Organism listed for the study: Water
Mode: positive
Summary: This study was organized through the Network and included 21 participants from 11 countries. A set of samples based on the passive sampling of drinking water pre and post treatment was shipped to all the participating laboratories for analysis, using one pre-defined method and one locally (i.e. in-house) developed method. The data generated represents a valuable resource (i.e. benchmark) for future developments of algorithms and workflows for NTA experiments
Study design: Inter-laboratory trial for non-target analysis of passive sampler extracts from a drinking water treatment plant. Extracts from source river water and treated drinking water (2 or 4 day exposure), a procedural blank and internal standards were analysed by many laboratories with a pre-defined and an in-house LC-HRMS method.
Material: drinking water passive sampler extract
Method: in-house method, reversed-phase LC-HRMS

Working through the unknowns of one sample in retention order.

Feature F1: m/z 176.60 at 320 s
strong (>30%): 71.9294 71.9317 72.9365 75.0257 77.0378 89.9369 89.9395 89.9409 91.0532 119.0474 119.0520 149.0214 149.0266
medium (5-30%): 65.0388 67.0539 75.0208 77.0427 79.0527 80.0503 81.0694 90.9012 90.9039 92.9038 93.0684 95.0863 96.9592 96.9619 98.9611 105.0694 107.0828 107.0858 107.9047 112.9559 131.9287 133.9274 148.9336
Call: Unknown.

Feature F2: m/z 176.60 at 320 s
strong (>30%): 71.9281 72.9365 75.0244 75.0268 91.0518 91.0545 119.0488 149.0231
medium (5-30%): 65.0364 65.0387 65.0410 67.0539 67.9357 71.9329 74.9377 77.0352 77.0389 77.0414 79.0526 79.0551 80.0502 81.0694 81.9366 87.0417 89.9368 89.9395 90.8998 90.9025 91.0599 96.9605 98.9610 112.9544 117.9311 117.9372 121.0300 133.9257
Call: Not annotated.

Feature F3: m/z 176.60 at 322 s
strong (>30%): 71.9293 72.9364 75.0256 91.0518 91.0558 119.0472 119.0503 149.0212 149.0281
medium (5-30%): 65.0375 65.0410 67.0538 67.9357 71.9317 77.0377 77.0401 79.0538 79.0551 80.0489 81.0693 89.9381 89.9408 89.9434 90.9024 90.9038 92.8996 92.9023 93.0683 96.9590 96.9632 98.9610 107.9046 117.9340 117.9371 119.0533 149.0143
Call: Unassigned.

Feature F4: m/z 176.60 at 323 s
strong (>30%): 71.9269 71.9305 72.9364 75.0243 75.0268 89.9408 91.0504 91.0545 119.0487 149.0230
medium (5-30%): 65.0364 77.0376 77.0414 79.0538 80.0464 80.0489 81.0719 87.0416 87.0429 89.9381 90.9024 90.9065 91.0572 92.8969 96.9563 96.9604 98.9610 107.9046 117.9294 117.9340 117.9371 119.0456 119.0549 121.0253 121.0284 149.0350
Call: Unknown.

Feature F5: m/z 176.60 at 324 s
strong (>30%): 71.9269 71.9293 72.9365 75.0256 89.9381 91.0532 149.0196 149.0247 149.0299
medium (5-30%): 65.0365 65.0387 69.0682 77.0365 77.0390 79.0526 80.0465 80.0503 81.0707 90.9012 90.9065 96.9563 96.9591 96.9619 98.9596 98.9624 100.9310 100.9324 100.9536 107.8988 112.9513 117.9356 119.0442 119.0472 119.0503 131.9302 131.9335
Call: No confident match or formula.

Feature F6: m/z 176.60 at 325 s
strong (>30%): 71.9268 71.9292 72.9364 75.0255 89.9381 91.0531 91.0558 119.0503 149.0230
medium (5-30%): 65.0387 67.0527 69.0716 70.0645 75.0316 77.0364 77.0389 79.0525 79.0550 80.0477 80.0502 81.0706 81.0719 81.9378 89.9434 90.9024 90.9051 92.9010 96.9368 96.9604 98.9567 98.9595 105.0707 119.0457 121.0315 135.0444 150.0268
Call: No confident match or formula.

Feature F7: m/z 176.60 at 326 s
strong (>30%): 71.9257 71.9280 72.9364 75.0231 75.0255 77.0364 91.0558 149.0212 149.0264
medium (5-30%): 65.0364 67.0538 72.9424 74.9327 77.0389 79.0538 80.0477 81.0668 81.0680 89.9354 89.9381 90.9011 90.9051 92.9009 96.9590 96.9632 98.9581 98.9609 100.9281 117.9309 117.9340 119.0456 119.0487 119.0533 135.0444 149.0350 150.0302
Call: Unknown.

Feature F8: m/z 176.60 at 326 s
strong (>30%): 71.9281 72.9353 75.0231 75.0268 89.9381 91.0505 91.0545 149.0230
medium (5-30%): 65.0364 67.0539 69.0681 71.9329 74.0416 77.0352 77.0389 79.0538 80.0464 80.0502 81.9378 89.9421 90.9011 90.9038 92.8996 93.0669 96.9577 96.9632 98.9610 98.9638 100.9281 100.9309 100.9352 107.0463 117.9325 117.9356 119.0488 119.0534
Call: Not annotated.

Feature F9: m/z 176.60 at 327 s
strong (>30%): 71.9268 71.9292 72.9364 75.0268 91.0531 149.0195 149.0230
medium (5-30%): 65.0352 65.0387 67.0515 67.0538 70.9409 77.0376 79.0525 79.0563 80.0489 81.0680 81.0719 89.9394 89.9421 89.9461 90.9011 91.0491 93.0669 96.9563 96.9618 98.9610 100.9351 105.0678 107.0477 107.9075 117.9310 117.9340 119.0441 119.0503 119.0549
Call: Not annotated.

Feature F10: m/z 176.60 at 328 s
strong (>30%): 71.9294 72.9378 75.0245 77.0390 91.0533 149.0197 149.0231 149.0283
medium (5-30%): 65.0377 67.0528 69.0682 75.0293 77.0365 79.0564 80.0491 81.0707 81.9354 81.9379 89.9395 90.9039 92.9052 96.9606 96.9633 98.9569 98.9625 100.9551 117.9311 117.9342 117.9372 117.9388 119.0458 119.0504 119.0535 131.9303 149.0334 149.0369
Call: No annotation.

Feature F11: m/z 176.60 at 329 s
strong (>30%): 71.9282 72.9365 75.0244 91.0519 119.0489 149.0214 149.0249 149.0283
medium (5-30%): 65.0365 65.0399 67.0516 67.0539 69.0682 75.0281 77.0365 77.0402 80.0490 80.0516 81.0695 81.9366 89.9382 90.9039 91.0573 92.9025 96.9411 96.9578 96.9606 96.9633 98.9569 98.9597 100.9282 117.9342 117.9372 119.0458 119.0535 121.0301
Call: Unknown.

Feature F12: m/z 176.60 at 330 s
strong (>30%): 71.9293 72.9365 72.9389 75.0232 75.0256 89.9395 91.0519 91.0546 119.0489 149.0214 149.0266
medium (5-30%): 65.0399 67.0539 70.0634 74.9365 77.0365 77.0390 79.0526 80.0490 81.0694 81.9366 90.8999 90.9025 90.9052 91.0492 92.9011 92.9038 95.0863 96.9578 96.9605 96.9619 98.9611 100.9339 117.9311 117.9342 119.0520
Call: Unassigned.

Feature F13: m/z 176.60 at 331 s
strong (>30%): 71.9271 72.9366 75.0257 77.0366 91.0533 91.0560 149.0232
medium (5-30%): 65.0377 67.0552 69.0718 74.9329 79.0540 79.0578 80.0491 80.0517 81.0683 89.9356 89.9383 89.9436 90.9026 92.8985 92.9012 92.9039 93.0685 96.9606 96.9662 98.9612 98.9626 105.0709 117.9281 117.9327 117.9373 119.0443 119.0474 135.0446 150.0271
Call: Unassigned.

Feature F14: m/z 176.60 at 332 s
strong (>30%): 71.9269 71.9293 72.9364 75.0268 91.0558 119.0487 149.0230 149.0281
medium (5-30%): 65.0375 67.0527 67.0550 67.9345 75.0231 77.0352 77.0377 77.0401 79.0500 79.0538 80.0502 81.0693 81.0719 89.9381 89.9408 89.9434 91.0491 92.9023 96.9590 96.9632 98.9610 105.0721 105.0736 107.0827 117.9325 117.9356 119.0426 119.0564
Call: No confident match or formula.

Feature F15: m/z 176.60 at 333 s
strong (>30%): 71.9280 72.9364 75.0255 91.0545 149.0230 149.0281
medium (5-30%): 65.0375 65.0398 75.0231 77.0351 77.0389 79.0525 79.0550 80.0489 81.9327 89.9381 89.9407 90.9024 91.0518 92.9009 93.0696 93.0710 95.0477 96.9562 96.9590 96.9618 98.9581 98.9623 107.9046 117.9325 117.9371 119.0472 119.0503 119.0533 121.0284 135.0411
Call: Unknown.
